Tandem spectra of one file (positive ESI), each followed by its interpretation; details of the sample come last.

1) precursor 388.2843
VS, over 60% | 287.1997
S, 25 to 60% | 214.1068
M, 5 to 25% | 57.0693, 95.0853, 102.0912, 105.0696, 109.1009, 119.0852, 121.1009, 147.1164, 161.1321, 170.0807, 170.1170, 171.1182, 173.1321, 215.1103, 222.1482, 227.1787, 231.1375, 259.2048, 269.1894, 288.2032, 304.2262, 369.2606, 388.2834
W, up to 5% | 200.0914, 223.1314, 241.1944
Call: Tentative formulas, best first: C24H38NO3+ (75% of fragment height). Top candidate: [M+H]+ of C24H37NO3. If C24H38NO3+: fragment formulas: 304.2262 C19H30NO2+, 287.1997 C19H27O2+, 269.1894 C19H25O+, 259.2048 C18H27O+, 241.1944 C18H25+, 231.1375 C15H19O2+, 227.1787 C17H23+, 223.1314 C13H19O3+, 222.1482 C13H20NO2+, 173.1321 C13H17+, 170.1170 C9H16NO2+, 170.0807 C8H12NO3+, 161.1321 C12H17+, 147.1164 C11H15+, 121.1009 C9H13+, 119.0852 C9H11+, 109.1009 C8H13+, 105.0696 C8H9+, 102.0912 C5H12NO+, 95.0853 C7H11+, 57.0693 C4H9+. Retention 8.0 min.

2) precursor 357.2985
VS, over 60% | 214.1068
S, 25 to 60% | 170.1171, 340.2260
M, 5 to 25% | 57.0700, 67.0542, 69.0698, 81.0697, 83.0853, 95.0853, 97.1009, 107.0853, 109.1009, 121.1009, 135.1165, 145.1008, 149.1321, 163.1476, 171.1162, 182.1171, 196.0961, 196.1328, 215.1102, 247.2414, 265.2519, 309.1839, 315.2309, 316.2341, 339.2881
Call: Ion formula C21H41O4+; adduct and structure open. Much of the strong signal is not assigned to this ion. Retention 8.0 min.

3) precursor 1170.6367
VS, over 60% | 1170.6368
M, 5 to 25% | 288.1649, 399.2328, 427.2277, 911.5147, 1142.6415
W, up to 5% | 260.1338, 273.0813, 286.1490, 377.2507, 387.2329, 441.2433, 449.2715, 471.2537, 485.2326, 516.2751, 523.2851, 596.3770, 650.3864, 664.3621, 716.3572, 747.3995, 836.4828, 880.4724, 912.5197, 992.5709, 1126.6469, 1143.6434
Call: Precursor loses CO to 1142.6415, CO2 to 1126.6469. Retention 8.0 min.

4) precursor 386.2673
VS, over 60% | 214.1067, 386.2677 [precursor]
S, 25 to 60% | 170.1170 [C9H16NO2+], 173.1320 [C13H17+], 368.2572 [C24H34NO2+]
M, 5 to 25% | 95.0853 [C7H11+], 119.0852 [C9H11+], 175.1477 [C13H19+], 182.1171 [C10H16NO2+], 189.1633 [C14H21+], 191.1789 [C14H23+], 196.0961 [C10H14NO3+], 196.1328 [C11H18NO2+], 199.1476 [C15H19+], 215.1102, 369.2605
W, up to 5% | 107.0853, 109.1009 [C8H13+], 121.1008 [C9H13+], 135.1165, 145.1008, 147.1164 [C11H15+], 181.0490, 187.1476, 200.0913, 217.1581 [C15H21O+], 311.1870, 358.2724 [C23H36NO2+]
Call: Ion C24H36NO3+, likely [M+H]+ of C24H35NO3; structure open. Retention 8.0 min.

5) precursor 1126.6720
VS, over 60% | 86.0961 [C5H12N+], 128.1066 [C7H14NO+], 156.1014 [C8H14NO2+], 166.0857 [C9H12NO2+]
S, 25 to 60% | 100.1117 [C6H14N+], 298.2114 [C15H28N3O3+], 384.2478 [C19H34N3O5+]
M, 5 to 25% | 171.1121 [C8H15N2O2+], 185.1279 [C9H17N2O2+], 211.1434 [C11H19N2O2+], 224.1637 [C13H22NO2+], 226.1066 [C11H16NO4+], 257.1488 [C12H21N2O4+], 309.1799 [C16H25N2O4+], 342.2010 [C16H28N3O5+], 493.3004, 596.3993, 606.3837, 1126.6721 [precursor]
W, up to 5% | 143.1174, 150.0909, 167.0892, 170.1169, 255.2058, 283.2007, 353.2056 [C18H29N2O5+], 469.3001, 771.4609
Call: Tentatively SDZ 90-215, CCC(C)C1C(=O)N(C)C(C(C)CC)C(=O)NCC(=O)N(C)C(C(C)C)C(=O)NC(Cc2ccc(OC)cc2)C(=O)OC(C)C(=O)N2CCCCC2C(=O)N(C)C(C(C)C)C(=O)NC(C(C)C)C(=O)N(C)C(CC(=O)O)C(=O)N1C or a related isomer (C57H91N9O14, [M+H]+). Likely class: Peptidomimetics. Retention 8.1 min.
Structure candidates for C57H91N9O14 [M+H]+, most likely first: SDZ 90-215, CCC(C)C1C(=O)N(C)C(C(C)CC)C(=O)NCC(=O)N(C)C(C(C)C)C(=O)NC(Cc2ccc(OC)cc2)C(=O)OC(C)C(=O)N2CCCCC2C(=O)N(C)C(C(C)C)C(=O)NC(C(C)C)C(=O)N(C)C(CC(=O)O)C(=O)N1C: 39%; none of these: 61%

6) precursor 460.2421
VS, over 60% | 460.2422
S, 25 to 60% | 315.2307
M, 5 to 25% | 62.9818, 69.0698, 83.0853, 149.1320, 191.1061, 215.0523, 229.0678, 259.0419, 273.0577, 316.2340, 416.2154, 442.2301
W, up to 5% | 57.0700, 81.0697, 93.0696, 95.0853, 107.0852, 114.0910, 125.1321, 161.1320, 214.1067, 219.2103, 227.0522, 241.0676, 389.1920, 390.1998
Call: By mass alone: 161.1320 C12H17+, 149.1320 C11H17+, 125.1321 C9H17+, 114.0910 C6H12NO+, 107.0852 C8H11+, 95.0853 C7H11+, 93.0696 C7H9+, 83.0853 C6H11+, 81.0697 C6H9+, 69.0698 C5H9+, 57.0700 C4H9+. Retention 8.1 min.

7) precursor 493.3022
VS, over 60% | 452.2753 [C26H39NNaO4+]
M, 5 to 25% | 236.0887 [C10H15NNaO4+], 380.2183 [C22H31NNaO3+], 451.3175, 453.2789
W, up to 5% | 257.1868, 381.2252, 434.2647
Call: Best ion formula, uncertain: C28H42N2NaO4+. This ion alone may not settle the call. Retention 8.1 min.

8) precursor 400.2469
VS, over 60% | 168.1014 [C9H14NO2+], 200.0913 [C9H14NO4+], 214.1068 [C10H16NO4+], 215.1102
S, 25 to 60% | 156.1014 [C8H14NO2+], 169.1049, 182.1171 [C10H16NO2+], 201.0947, 201.1634 [C15H21+], 381.2606
M, 5 to 25% | 95.0853 [C7H11+], 105.0696 [C8H9+], 107.0852 [C8H11+], 109.1010 [C8H13+], 143.0851 [C11H11+], 145.1009 [C11H13+], 157.1047, 159.1164 [C12H15+], 170.1183, 182.0810 [C9H12NO3+], 183.1205, 196.0964 [C10H14NO3+], 203.1791 [C15H23+], 213.1632 [C16H21+], 214.1661, 226.1667, 371.2764, 382.2728
Call: Ion C24H34NO4+, likely [M+H]+ of C24H33NO4; structure open. A better scan would help confirm this. Retention 8.1 min.
Structure candidates for C24H33NO4 [M+H]+, most likely first: CC=CC=CC1C=CC2CC(C)CCC2C1(C)C(=O)C1C(=O)NC(C(C)O)C1=O: 26%; CC=CC=CC1C=CC2CC(C)CCC2C1(C)C(O)=C1C(=O)C(CO)N(C)C1=O: 18%; none of these: 56%

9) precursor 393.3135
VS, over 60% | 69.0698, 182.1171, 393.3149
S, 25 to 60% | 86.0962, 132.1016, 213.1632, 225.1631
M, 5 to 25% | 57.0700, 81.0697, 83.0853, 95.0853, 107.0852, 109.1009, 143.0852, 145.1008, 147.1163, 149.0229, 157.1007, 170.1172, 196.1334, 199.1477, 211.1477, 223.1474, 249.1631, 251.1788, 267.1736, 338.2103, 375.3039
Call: Precursor loses H2O to 375.3039. By mass alone: 170.1172 C9H16NO2+, 157.1007 C12H13+, 147.1163 C11H15+, 145.1008 C11H13+, 143.0852 C11H11+, 132.1016 C6H14NO2+, 109.1009 C8H13+, 107.0852 C8H11+, 95.0853 C7H11+, 86.0962 C5H12N+, 83.0853 C6H11+, 81.0697 C6H9+, 69.0698 C5H9+, 57.0700 C4H9+. Retention 8.1 min.

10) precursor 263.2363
VS, over 60% | 95.0853 [C7H11+], 263.2362 [precursor]
S, 25 to 60% | 67.0542 [C5H7+], 81.0697 [C6H9+], 109.1009 [C8H13+], 245.2257 [C18H29+]
M, 5 to 25% | 57.0700 [C4H9+], 69.0698 [C5H9+], 79.0541 [C6H7+], 83.0853 [C6H11+], 91.0539 [C7H7+], 93.0697 [C7H9+], 97.1009 [C7H13+], 105.0695 [C8H9+], 107.0853 [C8H11+], 119.0852 [C9H11+], 121.1009 [C9H13+], 123.1164 [C9H15+], 133.1008 [C10H13+], 135.1164 [C10H15+], 137.1321 [C10H17+], 147.1163 [C11H15+], 149.1321 [C11H17+], 151.1477 [C11H19+], 161.1319 [C12H17+], 163.1476 [C12H19+], 165.1634 [C12H21+], 175.1477 [C13H19+]
Call: Ion formula C18H31O+; adduct and structure open. Likely class: Fatty Acyls. Retention 8.1 min.

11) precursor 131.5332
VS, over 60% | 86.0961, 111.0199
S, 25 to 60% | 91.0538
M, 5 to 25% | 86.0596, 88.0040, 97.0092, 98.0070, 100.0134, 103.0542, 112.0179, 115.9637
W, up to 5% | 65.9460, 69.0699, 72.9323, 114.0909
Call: No annotation. Retention 8.1 min.

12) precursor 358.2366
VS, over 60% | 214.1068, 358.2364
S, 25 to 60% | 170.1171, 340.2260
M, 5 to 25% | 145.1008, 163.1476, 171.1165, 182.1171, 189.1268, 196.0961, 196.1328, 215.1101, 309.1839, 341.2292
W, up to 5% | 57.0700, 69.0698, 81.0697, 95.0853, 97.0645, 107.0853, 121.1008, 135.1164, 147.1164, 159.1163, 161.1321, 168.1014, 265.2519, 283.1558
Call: Precursor loses H2O to 340.2260. By mass alone: 171.1165 C13H15+, 170.1171 C9H16NO2+, 163.1476 C12H19+, 145.1008 C11H13+. Retention 8.1 min.

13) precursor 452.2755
VS, over 60% | 452.2753 [precursor]
S, 25 to 60% | 236.0887 [C10H15NNaO4+]
M, 5 to 25% | 380.2181 [C22H31NNaO3+], 410.2657 [C24H37NNaO3+]
W, up to 5% | 57.0701, 71.0854, 85.1007, 89.0595, 124.0732 [C5H11NNaO+], 133.0858, 163.0235 [C6H6NNaO3+•], 177.0393, 218.0787, 219.0862, 237.0917, 239.1485, 257.1871 [C16H26NaO+], 309.1817 [C19H26NaO2+], 310.1410, 310.1848, 325.1637 [C18H24NNaO3+•], 381.2248, 382.2322, 411.2692, 434.2656 [C26H37NNaO3+], 435.3657
Call: Ion C26H39NNaO4+, likely [M+Na]+ of C26H39NO4; structure open. Retention 8.1 min.

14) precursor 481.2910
VS, over 60% | 481.2910 [precursor]
S, 25 to 60% | 355.2231 [C21H32NaO3+]
W, up to 5% | 356.2266, 396.2495, 439.2629, 448.2454
Call: Ion C28H42NaO5+, likely [M+Na]+ of C28H42O5; structure open. Likely class: Prenol lipids. Retention 8.1 min.
Structure candidates for C28H42O5 [M+Na]+, most likely first: Chaxine B, CC(C)C(C)C=CC(C)C1CCC2C(=CC(=O)OC3(C)CCC(O)CC3=O)C(=O)CCC21C: 30%; CC(C)C(C)C=CC(C)C1CCC2C(=CC(=O)OC3CCC(C)(O)C(=O)C3)C(=O)CCC21C: 5%; none of these: 65%

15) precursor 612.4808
VS, over 60% | 368.3510 [C23H46NO2+]
S, 25 to 60% | 102.0911 [C5H12NO+], 123.1165 [C9H15+], 311.2935 [C20H39O2+], 612.4808 [precursor]
M, 5 to 25% | 81.0697 [C6H9+], 84.0806 [C5H10N+], 145.0492 [C6H9O4+], 369.3543
W, up to 5% | 57.0701, 62.0601, 67.0542, 95.0853, 101.0231, 312.2971, 328.3197, 394.3665 [C25H48NO2+]
Call: Best ion formula, uncertain: C35H66NO7+. Retention 8.2 min.
Structure candidates for C35H65NO7 [M+H]+, most likely first: CCCCCCCCCCCCCCCCCC(=O)OCCN1C(C)(C)CC(OC(=O)CCC(=O)OCCO)CC1(C)C (in silico): 20%; none of these: 80%

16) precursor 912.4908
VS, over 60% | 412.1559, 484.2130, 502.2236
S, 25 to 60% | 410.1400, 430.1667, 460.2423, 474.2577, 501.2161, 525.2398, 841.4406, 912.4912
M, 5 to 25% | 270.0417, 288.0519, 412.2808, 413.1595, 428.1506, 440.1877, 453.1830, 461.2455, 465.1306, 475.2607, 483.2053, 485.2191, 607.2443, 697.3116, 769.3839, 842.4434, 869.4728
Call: Not annotated. Retention 8.2 min.

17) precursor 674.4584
VS, over 60% | 267.1221 [C14H19O5+], 323.1843 [C18H27O5+]
S, 25 to 60% | 415.1738, 471.2360, 527.2989
M, 5 to 25% | 83.0489 [C5H7O+], 107.0487 [C7H7O+ hydroxybenzyl], 138.0911, 149.0594 [C9H9O2+], 161.0808 [C7H13O4+], 163.1113 [C11H15O+], 219.1737 [C15H23O+], 268.1254, 324.1874, 433.1844 [C23H29O8+], 489.2471 [C27H37O8+], 545.3104 [C31H45O8+]
W, up to 5% | 60.0445, 81.0696, 101.0594 [C5H9O2+], 156.1012, 184.0731, 379.2482, 416.1765, 472.2392, 490.2530, 512.4311, 528.3041
Call: Likely CC(C)(C)c1cc(CCC(=O)OCC(CO)(CO)COC(=O)CCc2cc(C(C)(C)C)c(O)c(C(C)(C)C)c2)cc(C(C)(C)C)c1O (C39H60O8, [M+NH4]+). Likely class: Benzene and substituted derivatives. Retention 8.2 min.
Structure candidates for C39H60O8 [M+NH4]+, most likely first: CC(C)(C)c1cc(CCC(=O)OCC(CO)(CO)COC(=O)CCc2cc(C(C)(C)C)c(O)c(C(C)(C)C)c2)cc(C(C)(C)C)c1O: 76%; none of these: 24%

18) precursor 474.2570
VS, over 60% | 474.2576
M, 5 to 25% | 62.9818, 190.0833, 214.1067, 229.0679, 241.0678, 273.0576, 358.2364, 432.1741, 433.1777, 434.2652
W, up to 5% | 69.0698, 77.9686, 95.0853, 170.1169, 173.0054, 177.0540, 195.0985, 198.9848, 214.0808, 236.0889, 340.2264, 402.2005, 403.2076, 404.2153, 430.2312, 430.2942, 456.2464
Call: Best ion formula, uncertain: C21H42NNaO7P+. This spectrum alone may not be enough to confirm it. Retention 8.2 min.

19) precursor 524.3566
VS, over 60% | 153.0542 [C8H9O3+]
S, 25 to 60% | 121.0281 [C7H5O2+]
M, 5 to 25% | 99.0438 [C5H7O2+], 123.0437 [C7H7O2+], 125.0593 [C7H9O2+], 131.0699 [C6H11O3+], 139.0386 [C7H7O3+], 151.0386 [C8H7O3+], 170.1534 [C10H20NO+], 177.0541 [C10H9O3+], 195.0648 [C10H11O4+]
W, up to 5% | 67.0542, 81.0697, 95.0489, 95.0853, 97.0281, 97.0646, 109.0281 [C6H5O2+], 135.0437 [C8H7O2+], 149.0593 [C9H9O2+], 154.0576, 183.0648 [C9H11O4+], 227.0909, 263.2362
Call: Ion C29H50NO7+, likely [M+NH4]+ of C29H46O7; structure open. Retention 8.2 min.

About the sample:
Species: Alternaria
Acquired on: Q Exactive
Run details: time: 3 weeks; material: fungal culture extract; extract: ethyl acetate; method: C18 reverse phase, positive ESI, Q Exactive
Project: Chemical and Genetic Fungal Diversity
Keywords: LCMS, ALTERNARIA
